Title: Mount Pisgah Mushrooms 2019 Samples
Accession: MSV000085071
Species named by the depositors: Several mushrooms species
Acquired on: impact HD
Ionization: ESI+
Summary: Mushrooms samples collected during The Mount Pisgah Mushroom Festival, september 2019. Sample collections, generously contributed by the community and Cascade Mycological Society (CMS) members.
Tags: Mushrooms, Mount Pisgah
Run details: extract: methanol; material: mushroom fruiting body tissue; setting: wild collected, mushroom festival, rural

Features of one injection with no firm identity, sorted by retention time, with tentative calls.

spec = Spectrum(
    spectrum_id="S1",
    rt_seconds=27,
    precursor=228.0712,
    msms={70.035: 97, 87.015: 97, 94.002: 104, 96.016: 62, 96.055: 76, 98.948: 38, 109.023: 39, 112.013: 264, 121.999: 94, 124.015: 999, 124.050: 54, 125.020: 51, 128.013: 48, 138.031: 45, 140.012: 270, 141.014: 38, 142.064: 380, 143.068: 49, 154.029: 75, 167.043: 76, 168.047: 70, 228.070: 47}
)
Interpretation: By mass alone: 124.050 C5H6N3O+, 96.055 C4H6N3+.

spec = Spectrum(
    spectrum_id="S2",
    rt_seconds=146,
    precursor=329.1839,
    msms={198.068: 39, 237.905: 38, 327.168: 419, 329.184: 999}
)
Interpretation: Ion formula probably C17H26N2NaO3+.

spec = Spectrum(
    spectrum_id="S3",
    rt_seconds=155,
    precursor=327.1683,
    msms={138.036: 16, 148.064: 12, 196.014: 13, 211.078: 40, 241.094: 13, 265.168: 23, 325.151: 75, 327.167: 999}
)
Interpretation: C17H24N2NaO3+; most likely C17H24N2O3 as [M+Na]+. No structure assigned.
